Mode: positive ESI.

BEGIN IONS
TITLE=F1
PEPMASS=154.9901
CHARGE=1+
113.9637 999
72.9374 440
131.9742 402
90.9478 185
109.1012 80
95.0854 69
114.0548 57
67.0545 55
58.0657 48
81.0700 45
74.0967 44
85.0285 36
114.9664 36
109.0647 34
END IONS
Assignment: Reads as inorganic or metal-containing ion. Confidence 0.80. Elutes at 2.7 min.

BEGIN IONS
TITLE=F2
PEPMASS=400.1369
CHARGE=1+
216.1021 999 C13H14NO2+
185.0421 520 C6H10NaO5+
400.1364 294 C19H23NNaO7+ precursor
239.0914 227 C12H15O5+
217.1055 166
238.0841 134 C13H13NNaO2+
240.0981 105 C13H15NNaO2+
188.1072 71 C12H14NO+
226.0840 62 C12H13NNaO2+
89.0597 41 C4H9O2+
153.0156 38
73.0286 35
204.1019 32
186.0459 32
END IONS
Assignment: Likely formula C19H23NO7 ([M+Na]+, ion C19H23NNaO7+). Confidence 0.85. Elutes at 2.7 min.

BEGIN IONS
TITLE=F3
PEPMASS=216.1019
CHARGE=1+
216.1022 999 C13H14NO2+ precursor
188.1071 199 C12H14NO+ loss of CO
155.0704 55
80.9481 53
173.0809 52
111.0441 40 C6H7O2+
189.1099 33
97.0647 16 C6H9O+
123.0806 15 C8H11O+ loss of C5H3NO
74.0966 11
157.0256 11
172.1115 10 C12H14N+ loss of CO2
95.0858 10 C7H11+
55.0547 9 C4H7+
END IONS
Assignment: Best ion formula, uncertain: C13H14NO2+. Confidence 0.53. Elutes at 2.7 min.

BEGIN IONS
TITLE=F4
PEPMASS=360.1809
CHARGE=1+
163.0755 999 C10H11O2+
105.0333 401 C7H5O+
300.0855 137
164.0789 134
314.1022 84
149.0589 56 C9H9O2+
302.1023 37
284.0900 36
232.9897 31
286.0714 31
332.1126 30
191.9616 24
169.1098 23
END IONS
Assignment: Tentatively Di(propylene glycol) dibenzoate, CC(COCC(C)OC(=O)c1ccccc1)OC(=O)c1ccccc1 (C20H22O5, [M+NH4]+). Class: Benzene and substituted derivatives. Confidence 0.61. Elutes at 2.7 min.
Possible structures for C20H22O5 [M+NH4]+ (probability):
- Di(propylene glycol) dibenzoate, CC(COCC(C)OC(=O)c1ccccc1)OC(=O)c1ccccc1 0.61
- 2-(2-benzoyloxypropoxy)propyl benzoate, CC(COC(=O)c1ccccc1)OCC(C)OC(=O)c1ccccc1 0.14
- 2-(1-benzoyloxypropan-2-yloxy)propyl benzoate, CC(COC(=O)c1ccccc1)OC(C)COC(=O)c1ccccc1 0.06
- 3-(3-benzoyloxypropoxy)propyl benzoate, O=C(OCCCOCCCOC(=O)c1ccccc1)c1ccccc1 0.04
- none of these 0.15

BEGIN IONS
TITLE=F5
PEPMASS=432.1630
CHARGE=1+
400.1366 999 C19H23NNaO7+ loss of CH4O
204.1020 382 C12H14NO2+
401.1398 267
432.1630 207 C20H27NNaO8+ precursor
222.1129 190 C12H16NO3+
236.1281 147 C13H18NO3+
188.1072 95 C12H14NO+
309.0957 82
332.1483 73
354.1325 59
327.1076 58 C15H19O8+
249.0369 56 C10H10NaO6+
218.1176 56 C13H16NO2+
341.1241 52 C16H21O8+ loss of C4H6NNa
END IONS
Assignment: Likely formula C20H27NO8 ([M+Na]+, ion C20H27NNaO8+). This ion alone may not settle the call. Confidence 0.77. Elutes at 2.7 min.

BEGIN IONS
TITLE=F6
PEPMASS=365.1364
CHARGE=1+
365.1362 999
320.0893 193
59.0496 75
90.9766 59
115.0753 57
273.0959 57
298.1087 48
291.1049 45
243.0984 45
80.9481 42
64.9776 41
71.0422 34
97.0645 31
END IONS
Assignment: Best ion formula, uncertain: C20H22NaO5+. This scan alone may not settle the call. Elutes at 2.7 min.

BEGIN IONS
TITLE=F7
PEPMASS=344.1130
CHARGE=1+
316.0812 999 C16H14NO6+ loss of C2H4
317.0844 195
163.0754 190 C10H11O2+
105.0335 119 C7H5O+
298.0701 91 C16H12NO5+ loss of C2H6O
89.0597 72 C4H9O2+
270.0753 63 C15H12NO4+ loss of C3H6O2
133.0859 46
288.0870 35
330.0969 33
327.2007 29
344.1115 29 C18H18NO6+ precursor
164.0785 29
END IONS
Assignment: Likely formula C18H17NO6 ([M+H]+, ion C18H18NO6+). Confidence 0.76. Elutes at 2.7 min.

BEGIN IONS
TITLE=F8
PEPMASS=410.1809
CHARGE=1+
350.1599 999 C18H24NO6+ loss of C2H4O2
382.1862 509 C19H28NO7+ loss of CO
300.0862 494
378.1547 433 C19H24NO7+ loss of CH4O
178.0862 394 C10H12NO2+
332.1125 356 C17H18NO6+ loss of C3H10O2
204.1020 338 C12H14NO2+
346.1286 280 C18H20NO6+ loss of C2H8O2
304.1172 254 C16H18NO5+
256.0965 238
228.1020 238 C14H14NO2+
351.1632 210
272.0913 192
318.1335 185 C17H20NO5+ loss of C3H8O3
END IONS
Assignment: Likely formula C20H27NO8 ([M+H]+, ion C20H28NO8+). Confidence 0.85. Elutes at 2.7 min.

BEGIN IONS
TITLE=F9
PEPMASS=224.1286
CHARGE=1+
224.1281 999 C12H18NO3+ precursor
165.0547 448 C9H9O3+ loss of C3H9N
73.0287 304 C3H5O2+
93.0699 293 C7H9+
141.9586 252
126.0915 240 C7H12NO+ loss of C5H6O2
121.0648 223 C8H9O+
113.9636 211
159.9692 202
154.0862 193 C8H12NO2+ loss of C4H6O
89.0599 135
58.0657 124 C3H8N+
98.0600 107 C5H8NO+
79.0544 102 C6H7+
END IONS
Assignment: Best ion formula, uncertain: C12H18NO3+. Confidence 0.85. Elutes at 2.8 min.

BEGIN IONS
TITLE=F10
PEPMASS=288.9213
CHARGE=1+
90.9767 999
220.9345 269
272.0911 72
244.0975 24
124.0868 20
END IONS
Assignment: Reads as inorganic or metal-containing ion. Confidence 0.80. Elutes at 2.7 min.

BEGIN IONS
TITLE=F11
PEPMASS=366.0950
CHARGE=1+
366.0951 999 C18H17NNaO6+ precursor
59.0496 419 C3H7O+
117.0910 121
57.0340 37 C3H5O+
175.1328 21
90.9766 21
END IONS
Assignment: Likely formula C18H17NO6 ([M+Na]+, ion C18H17NNaO6+). This ion alone may not settle the call. Confidence 0.71. Elutes at 2.7 min.

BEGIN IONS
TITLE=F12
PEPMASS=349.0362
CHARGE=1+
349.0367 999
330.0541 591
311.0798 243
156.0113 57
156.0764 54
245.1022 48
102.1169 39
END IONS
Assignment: Best ion formula, uncertain: C12H14KN4O4S+. Elutes at 2.6 min.

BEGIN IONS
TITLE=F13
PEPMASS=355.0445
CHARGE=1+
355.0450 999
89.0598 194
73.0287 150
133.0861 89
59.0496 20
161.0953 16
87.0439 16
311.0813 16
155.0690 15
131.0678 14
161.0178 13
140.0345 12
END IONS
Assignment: By mass alone: 140.0345 C6H6NO3+, 89.0598 C4H9O2+, 87.0439 C4H7O2+, 73.0287 C3H5O2+, 59.0496 C3H7O+. Commonly read as 89.0598 (polyethylene glycol unit), though other structures fit. No confident formula. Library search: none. Elutes at 2.6 min.

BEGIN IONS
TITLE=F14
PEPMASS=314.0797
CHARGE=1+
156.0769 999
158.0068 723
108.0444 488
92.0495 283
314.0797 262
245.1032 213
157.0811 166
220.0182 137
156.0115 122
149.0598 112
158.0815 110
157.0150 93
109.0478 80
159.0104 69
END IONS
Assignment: By mass alone: 92.0495 C6H6N+. Formula candidates: C12H16N3O5S+ 0.11. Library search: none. Elutes at 2.6 min.

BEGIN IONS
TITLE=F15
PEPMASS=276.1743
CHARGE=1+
276.1744 999 C20H22N+ precursor
58.0656 763 C3H8N+
84.0809 339 C5H10N+
235.1693 313
210.9519 80
231.1162 80 C18H15+ loss of C2H7N
84.9599 47
216.0929 40
181.9407 34
64.8961 34
106.9211 33
59.0690 31
57.9716 29
50.0735 28
END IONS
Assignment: Best ion formula, uncertain: C20H22N+. This scan alone may not settle the call. Confidence 0.76. Elutes at 2.7 min.
Possible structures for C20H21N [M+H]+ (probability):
- cyclobenzaprine, CN(C)CCC=C1c2ccccc2C=Cc2ccccc21 0.20
- none of these 0.80

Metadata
Source: Homo sapiens
MS platform: Q Exactive
Extract: ethanol-water (9:1)
Method: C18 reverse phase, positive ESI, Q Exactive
Run type: standard
